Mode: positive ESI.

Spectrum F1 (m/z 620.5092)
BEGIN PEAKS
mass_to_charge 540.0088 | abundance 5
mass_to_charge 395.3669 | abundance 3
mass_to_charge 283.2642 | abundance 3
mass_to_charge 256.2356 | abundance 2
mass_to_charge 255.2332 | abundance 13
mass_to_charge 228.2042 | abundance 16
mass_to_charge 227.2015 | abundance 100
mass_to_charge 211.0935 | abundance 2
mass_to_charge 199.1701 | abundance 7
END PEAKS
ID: [M+NH4]+ of C34H66O8; a weak lead is CCCCCCCCCCCC(=O)OCCOCCOCCOCCOCCOC(=O)CCCCCCCCCCC or something close to it. Likely class: Fatty Acyls. Confidence 0.56. RT 9.0 min.
Structure candidates for C34H66O8 [M+NH4]+, most likely first: CCCCCCCCCCCC(=O)OCCOCCOCCOCCOCCOC(=O)CCCCCCCCCCC, p=0.56; not listed, p=0.44

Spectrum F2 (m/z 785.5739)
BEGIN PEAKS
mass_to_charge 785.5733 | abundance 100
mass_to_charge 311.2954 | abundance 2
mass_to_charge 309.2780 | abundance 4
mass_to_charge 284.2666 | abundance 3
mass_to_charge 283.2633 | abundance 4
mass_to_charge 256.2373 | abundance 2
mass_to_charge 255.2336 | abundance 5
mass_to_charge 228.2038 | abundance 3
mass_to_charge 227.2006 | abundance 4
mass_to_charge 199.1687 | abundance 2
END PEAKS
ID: Composition C42H82NaO11+; not identified further. This ion alone may not settle the call. RT 9.3 min.

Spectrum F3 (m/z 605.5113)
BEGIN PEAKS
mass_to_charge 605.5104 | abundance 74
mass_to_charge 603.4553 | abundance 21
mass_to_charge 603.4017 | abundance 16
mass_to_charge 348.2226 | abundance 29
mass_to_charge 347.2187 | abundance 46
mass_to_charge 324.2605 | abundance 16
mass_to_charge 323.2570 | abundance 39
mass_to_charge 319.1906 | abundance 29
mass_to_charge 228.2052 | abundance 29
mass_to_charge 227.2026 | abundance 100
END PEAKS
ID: Composition C36H70NaO5+; not identified further. This ion alone may not settle the call. RT 9.3 min.

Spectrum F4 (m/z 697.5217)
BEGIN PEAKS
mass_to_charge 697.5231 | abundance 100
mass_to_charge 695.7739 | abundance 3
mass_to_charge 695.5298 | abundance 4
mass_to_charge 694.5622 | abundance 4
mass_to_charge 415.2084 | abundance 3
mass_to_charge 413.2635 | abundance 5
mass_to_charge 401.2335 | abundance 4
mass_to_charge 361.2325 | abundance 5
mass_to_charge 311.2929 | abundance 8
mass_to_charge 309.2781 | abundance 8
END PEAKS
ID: Tentative composition C38H74NaO9+. This ion alone may not settle the call. RT 9.4 min.

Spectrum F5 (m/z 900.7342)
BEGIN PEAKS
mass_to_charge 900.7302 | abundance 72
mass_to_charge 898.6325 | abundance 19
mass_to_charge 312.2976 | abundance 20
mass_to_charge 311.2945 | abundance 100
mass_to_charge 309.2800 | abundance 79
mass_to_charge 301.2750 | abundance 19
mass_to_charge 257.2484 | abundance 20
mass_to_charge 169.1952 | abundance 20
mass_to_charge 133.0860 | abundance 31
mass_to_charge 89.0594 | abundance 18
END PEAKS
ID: Low-mass fragments fit 169.1952 C12H25+, 89.0594 C4H9O2+. RT 9.4 min.

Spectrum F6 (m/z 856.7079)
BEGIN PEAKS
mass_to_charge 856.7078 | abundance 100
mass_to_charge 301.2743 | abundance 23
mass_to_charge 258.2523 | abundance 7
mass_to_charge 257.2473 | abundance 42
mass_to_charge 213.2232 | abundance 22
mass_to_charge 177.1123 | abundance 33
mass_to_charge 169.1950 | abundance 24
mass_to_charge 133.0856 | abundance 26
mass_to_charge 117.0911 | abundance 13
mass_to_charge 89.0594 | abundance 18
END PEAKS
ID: Fragments: 301.2743 C18H37O3+, 257.2473 C16H33O2+, 169.1950 C12H25+, 117.0911 C6H13O2+. Ion C46H98NO12+, likely [M+NH4]+ of C46H94O12; structure open. Confidence 0.89. RT 9.4 min.
Structure candidates for C46H94O12 [M+NH4]+, most likely first: CCCCCCCCCCCCOCCOCCOCCOCCOCCOCCOCCOCCOCCOCCOCCOCCCCCCCCCCCC, p=0.30; not listed, p=0.70

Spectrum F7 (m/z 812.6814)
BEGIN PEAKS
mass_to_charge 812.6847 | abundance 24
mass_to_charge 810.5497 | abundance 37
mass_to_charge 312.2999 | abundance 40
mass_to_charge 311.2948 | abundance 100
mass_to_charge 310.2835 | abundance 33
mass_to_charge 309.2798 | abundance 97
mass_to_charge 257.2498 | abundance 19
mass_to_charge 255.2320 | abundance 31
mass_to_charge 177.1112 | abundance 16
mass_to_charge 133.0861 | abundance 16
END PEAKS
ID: Ion C44H94NO11+, likely [M+NH4]+ of C44H90O11; structure open. A better scan would help confirm this. Confidence 0.85. RT 9.5 min.
Structure candidates for C44H90O11 [M+NH4]+, most likely first: CCCCCCCCCCCCOCCOCCOCCOCCOCCOCCOCCOCCOCCOCCOCCCCCCCCCCCC, p=0.39; not listed, p=0.61

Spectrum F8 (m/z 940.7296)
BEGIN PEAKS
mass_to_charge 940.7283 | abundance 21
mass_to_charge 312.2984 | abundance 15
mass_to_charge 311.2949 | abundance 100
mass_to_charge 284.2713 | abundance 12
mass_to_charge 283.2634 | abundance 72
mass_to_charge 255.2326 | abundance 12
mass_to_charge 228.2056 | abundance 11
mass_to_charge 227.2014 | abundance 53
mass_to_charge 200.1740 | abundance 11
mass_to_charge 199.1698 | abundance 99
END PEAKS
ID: [M+NH4]+ of C50H98O14; a weak lead is CCCCCCCCCCCCCCCCCC(=O)OCCOCCOCCOCCOCCOCCOCCOCCOCCOCCOCCOC(=O)CCCCCCCCC or something close to it. Confidence 0.65. RT 9.5 min.
Structure candidates for C50H98O14 [M+NH4]+, most likely first: CCCCCCCCCCCCCCCCCC(=O)OCCOCCOCCOCCOCCOCCOCCOCCOCCOCCOCCOC(=O)CCCCCCCCC, p=0.65; CCCCCCCCCCCCCCCC(=O)OCCOCCOCCOCCOCCOCCOCCOCCOCCOCCOCCOC(=O)CCCCCCCCCCC, p=0.07; not listed, p=0.28

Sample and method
Organism or sample type: Homo sapiens
Mass spectrometer: maXis
Study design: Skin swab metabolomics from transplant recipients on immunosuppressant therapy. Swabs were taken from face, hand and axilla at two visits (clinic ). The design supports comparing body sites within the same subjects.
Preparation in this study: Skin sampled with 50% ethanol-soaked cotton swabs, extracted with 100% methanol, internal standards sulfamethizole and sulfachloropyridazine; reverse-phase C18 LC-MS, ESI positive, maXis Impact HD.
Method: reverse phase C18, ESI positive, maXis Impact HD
Extract: methanol 100%
Material: face skin swab
Time: clinic visit
Side: Right
Clinical group: transplant recipients, chronic illness
Treatment: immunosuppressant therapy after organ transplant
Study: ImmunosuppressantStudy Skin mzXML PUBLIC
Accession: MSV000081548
